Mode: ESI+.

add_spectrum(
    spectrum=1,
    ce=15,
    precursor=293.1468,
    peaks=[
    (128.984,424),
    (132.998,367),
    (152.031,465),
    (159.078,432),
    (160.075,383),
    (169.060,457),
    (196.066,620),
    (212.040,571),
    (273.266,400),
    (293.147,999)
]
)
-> Tentative composition C13H22N2NaO4+. Another ion of the same compound would help confirm this. Some main peaks are unassigned, so the spectrum may be mixed. tR 4.4 min.

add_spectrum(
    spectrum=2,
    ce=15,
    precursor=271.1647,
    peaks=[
    (116.059,55),
    (130.050,999,"C5H8NO3+"),
    (130.065,160,"C9H8N+"),
    (132.083,46),
    (132.906,110),
    (144.102,84,"C7H14NO2+"),
    (192.917,42),
    (195.081,52),
    (199.082,45),
    (229.146,54)
]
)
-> Tentative composition C13H23N2O4+. Class: Carboxylic acids and derivatives. tR 4.4 min.

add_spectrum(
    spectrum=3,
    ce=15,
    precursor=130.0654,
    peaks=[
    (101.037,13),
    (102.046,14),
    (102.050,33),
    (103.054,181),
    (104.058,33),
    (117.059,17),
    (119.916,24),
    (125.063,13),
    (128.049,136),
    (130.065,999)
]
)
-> Ion formula C9H8N+; adduct and structure open. A better scan would help confirm this. tR 4.4 min.

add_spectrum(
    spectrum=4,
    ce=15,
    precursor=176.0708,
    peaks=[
    (103.055,163,"C8H7+ (loss of C2H3NO2)"),
    (128.050,49,"C9H6N+ (loss of CH4O2)"),
    (130.065,999,"C9H8N+ (loss of CH2O2)"),
    (131.069,61)
]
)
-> Tentatively Indole-3-acetic acid, O=C(O)Cc1c[nH]c2ccccc12 (C10H9NO2, [M+H]+). Class: Indoles and derivatives. tR 4.5 min.
Ranked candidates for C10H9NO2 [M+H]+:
  Indole-3-acetic acid, O=C(O)Cc1c[nH]c2ccccc12 0.56
  none of these 0.44

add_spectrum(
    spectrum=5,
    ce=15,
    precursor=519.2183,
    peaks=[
    (135.118,78,"C10H15+"),
    (175.154,72),
    (181.013,62,"C8H5O5+"),
    (199.019,83),
    (263.073,54,"C8H16NaO8+"),
    (329.969,48),
    (343.188,999,"C19H28NaO4+"),
    (344.192,249),
    (475.082,56),
    (519.214,407)
]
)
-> Likely formula C25H36O10 ([M+Na]+, ion C25H36NaO10+). A better scan would help confirm this. tR 4.5 min.

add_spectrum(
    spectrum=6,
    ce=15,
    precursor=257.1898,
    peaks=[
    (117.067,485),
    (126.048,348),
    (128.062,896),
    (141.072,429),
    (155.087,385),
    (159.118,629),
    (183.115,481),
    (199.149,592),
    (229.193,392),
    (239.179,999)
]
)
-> Ion formula C18H25O+; adduct and structure open. Some main peaks are unassigned, so the spectrum may be mixed. tR 4.5 min.

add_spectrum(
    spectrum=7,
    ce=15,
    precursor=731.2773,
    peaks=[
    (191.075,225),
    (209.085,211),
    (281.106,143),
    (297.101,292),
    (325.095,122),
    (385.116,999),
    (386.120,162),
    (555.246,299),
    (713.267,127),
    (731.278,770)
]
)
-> Losses from the precursor: H2O to 713.267, C6H8O6 to 555.246. Ranked ion formulas (unconfirmed): C34H43N4O14+ (score 0.14, explains 100%). tR 4.5 min.

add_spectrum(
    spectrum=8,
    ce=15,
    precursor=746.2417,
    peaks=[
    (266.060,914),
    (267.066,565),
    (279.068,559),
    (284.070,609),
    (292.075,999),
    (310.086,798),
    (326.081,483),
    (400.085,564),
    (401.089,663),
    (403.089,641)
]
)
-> No confident match or formula. tR 4.5 min.

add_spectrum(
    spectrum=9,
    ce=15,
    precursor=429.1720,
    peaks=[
    (191.073,41),
    (253.141,999,"C12H22NaO4+"),
    (254.144,145),
    (429.172,133,"C18H30NaO10+ precursor")
]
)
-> Likely formula C18H30O10 ([M+Na]+, ion C18H30NaO10+). A better scan would help confirm this. tR 4.6 min.

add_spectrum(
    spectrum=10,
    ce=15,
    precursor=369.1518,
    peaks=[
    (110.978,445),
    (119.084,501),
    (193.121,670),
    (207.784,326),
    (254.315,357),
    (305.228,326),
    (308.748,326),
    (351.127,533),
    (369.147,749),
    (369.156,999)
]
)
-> Tentative composition C16H26NaO8+. A better scan would help confirm this. Some main peaks are unassigned, so the spectrum may be mixed. tR 4.6 min.

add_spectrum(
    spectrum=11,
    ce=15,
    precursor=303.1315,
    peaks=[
    (196.025,225),
    (209.873,460),
    (215.116,494),
    (216.099,292,"C11H15NNaO2+ (loss of C3H5NO2)"),
    (229.131,544,"C12H18N2NaO+ (loss of C2H2O3)"),
    (229.139,293),
    (230.120,235,"C14H16NO2+ (loss of H4NNaO2)"),
    (230.138,409),
    (257.129,553),
    (258.112,999,"C13H17NNaO3+ (loss of CH3NO)")
]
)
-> Likely formula C14H20N2O4 ([M+Na]+, ion C14H20N2NaO4+). Another ion of the same compound would help confirm this. tR 4.7 min.

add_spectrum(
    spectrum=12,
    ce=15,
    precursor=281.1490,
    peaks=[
    (134.097,999,"C9H12N+"),
    (141.068,156),
    (148.113,850,"C10H14N+"),
    (155.085,185,"C12H11+"),
    (169.105,198),
    (175.123,179,"C11H15N2+"),
    (176.107,289,"C11H14NO+"),
    (183.117,274),
    (211.141,162),
    (239.176,209)
]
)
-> Likely formula C14H20N2O4 ([M+H]+, ion C14H21N2O4+). A better scan would help confirm this. tR 4.7 min.
Ranked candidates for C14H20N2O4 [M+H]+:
  CC(=O)NC(CCCCn1c(C)ccc1C=O)C(=O)O (in silico) 0.12
  none of these 0.88

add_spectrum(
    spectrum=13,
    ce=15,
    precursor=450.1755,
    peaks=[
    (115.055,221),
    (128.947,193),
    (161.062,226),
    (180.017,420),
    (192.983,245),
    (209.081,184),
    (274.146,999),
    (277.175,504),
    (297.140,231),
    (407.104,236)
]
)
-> Ion formula C22H28NO9+; adduct and structure open. A better scan would help confirm this. Some main peaks are unassigned, so the spectrum may be mixed. tR 4.7 min.

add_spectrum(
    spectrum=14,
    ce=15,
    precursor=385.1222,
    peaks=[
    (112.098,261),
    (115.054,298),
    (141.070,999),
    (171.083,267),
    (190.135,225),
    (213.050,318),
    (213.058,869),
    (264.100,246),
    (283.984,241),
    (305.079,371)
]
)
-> Tentative composition C19H22NaO7+. Another ion of the same compound would help confirm this. tR 4.8 min.

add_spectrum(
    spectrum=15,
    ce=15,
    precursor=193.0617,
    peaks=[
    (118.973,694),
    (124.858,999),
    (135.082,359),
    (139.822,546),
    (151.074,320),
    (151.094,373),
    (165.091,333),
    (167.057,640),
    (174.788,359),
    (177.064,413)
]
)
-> No annotation. tR 4.8 min.

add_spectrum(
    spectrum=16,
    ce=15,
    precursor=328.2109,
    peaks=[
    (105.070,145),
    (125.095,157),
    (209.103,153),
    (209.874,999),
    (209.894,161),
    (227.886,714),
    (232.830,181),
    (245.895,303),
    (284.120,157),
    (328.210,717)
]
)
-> Fragments with one fitting formula: 105.070 C8H9+. tR 4.9 min.

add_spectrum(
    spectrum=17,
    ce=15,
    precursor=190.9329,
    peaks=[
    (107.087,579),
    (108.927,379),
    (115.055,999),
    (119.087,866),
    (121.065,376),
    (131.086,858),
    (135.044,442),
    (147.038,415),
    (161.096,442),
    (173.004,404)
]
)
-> No confident match or formula. The spectrum may be mixed. tR 5.0 min.

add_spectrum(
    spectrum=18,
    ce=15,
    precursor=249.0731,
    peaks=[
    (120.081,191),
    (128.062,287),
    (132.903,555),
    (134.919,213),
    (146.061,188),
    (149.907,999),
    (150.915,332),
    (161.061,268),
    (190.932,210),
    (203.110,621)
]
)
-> Unknown. tR 5.0 min.

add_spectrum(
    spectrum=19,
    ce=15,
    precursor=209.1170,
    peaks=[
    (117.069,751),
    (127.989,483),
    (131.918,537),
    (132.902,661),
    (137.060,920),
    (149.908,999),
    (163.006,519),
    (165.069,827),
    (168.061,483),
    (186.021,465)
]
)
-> Tentative composition C12H17O3+. Some main peaks are unassigned, so the spectrum may be mixed. tR 5.1 min.

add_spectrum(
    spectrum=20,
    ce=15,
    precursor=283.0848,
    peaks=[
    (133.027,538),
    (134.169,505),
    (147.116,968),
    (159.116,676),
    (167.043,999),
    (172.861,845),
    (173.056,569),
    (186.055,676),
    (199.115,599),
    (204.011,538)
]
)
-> Tentative composition C14H16KN2O2+. Another ion of the same compound would help confirm this. Some main peaks are unassigned, so the spectrum may be mixed. tR 5.1 min.

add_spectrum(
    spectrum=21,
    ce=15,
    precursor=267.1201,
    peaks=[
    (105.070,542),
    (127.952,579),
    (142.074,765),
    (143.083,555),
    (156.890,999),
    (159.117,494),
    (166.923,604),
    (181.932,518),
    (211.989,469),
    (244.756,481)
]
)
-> Fragments with one fitting formula: 105.070 C8H9+. tR 5.2 min.

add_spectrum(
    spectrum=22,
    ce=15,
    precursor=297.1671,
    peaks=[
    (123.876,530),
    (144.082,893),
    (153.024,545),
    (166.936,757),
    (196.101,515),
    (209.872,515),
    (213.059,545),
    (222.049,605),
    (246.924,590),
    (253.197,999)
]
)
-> Fragments with one fitting formula: 144.082 C10H10N+. tR 5.2 min.

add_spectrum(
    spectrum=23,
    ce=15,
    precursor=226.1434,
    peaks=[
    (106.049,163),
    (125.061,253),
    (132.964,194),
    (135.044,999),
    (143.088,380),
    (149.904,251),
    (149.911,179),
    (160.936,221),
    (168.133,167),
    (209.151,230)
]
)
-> Tentative composition C12H20NO3+. Some main peaks are unassigned, so the spectrum may be mixed. tR 5.2 min.

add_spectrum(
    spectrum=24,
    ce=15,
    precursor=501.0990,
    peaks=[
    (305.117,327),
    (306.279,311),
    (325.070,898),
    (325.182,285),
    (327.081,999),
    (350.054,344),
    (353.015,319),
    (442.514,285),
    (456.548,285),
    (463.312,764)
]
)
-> Ion formula C22H22NaO12+; adduct and structure open. A better scan would help confirm this. Some main peaks are unassigned, so the spectrum may be mixed. tR 5.3 min.

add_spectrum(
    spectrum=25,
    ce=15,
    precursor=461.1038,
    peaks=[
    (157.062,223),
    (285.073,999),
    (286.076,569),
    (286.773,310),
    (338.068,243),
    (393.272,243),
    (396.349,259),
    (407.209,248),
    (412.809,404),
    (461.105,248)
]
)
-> Tentative composition C22H21O11+. A better scan would help confirm this. Some main peaks are unassigned, so the spectrum may be mixed. tR 5.3 min.

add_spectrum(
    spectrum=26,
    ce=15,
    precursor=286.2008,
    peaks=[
    (109.899,91),
    (126.037,96),
    (144.102,999,"C7H14NO2+"),
    (146.814,86),
    (150.984,91),
    (170.920,82),
    (183.159,86),
    (224.244,152),
    (241.102,121),
    (286.202,378,"C15H28NO4+ precursor")
]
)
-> Tentative composition C15H28NO4+. tR 5.4 min.

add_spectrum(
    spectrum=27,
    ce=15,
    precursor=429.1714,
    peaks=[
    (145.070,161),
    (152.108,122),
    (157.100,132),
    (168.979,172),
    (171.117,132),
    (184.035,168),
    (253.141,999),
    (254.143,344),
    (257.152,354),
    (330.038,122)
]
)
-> Losses from the precursor: C6H8O6 to 253.141. Fragments with one fitting formula: 171.117 C13H15+, 152.108 C9H14NO+. tR 5.4 min.

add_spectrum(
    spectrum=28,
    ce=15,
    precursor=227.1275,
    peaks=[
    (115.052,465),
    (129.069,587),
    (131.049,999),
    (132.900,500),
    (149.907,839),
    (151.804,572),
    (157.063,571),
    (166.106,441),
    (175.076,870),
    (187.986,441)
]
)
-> Tentative composition C12H19O4+. Some main peaks are unassigned, so the spectrum may be mixed. tR 5.4 min.

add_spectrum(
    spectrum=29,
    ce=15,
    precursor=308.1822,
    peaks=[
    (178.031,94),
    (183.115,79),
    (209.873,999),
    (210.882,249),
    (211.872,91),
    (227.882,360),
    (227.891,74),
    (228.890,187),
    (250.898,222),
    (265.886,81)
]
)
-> Tentative composition C15H27NNaO4+. Another ion of the same compound would help confirm this. Some main peaks are unassigned, so the spectrum may be mixed. tR 5.5 min.

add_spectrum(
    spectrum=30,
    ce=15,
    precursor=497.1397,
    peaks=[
    (178.995,53,"C6H4NaO5+"),
    (293.753,40),
    (321.109,999,"C18H18NaO4+"),
    (322.110,90),
    (322.117,120),
    (325.256,42),
    (486.068,47)
]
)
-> Tentative composition C24H26NaO10+. A better scan would help confirm this. tR 5.5 min.

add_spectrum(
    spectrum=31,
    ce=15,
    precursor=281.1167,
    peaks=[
    (105.069,687,"C8H9+"),
    (115.053,136,"C9H7+"),
    (130.049,128),
    (132.997,109),
    (133.065,999,"C9H9O+"),
    (194.069,111),
    (195.069,200),
    (217.103,181,"C17H13+ (loss of CH2O2 + H2O)"),
    (248.079,122),
    (278.942,146)
]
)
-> Tentative composition C18H17O3+. tR 5.5 min.

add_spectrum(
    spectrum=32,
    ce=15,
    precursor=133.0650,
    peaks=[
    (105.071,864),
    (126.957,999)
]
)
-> Ion formula C9H9O+; adduct and structure open. Possibly formed in the source. Some main peaks are unassigned, so the spectrum may be mixed. tR 5.5 min.

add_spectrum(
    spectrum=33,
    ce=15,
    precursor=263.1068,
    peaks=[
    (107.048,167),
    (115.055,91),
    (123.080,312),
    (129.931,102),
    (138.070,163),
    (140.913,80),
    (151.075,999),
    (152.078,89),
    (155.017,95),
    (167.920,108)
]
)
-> Tentative composition C18H15O2+. Another ion of the same compound would help confirm this. tR 5.6 min.

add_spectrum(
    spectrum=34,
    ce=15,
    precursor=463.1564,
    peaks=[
    (287.125,999,"C15H20NaO4+"),
    (288.128,145),
    (463.156,956,"C21H28NaO10+ precursor")
]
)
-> Tentative composition C21H28NaO10+. A better scan would help confirm this. tR 5.6 min.

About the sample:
Mass spectrometer: Waters SYNAPT G2-S
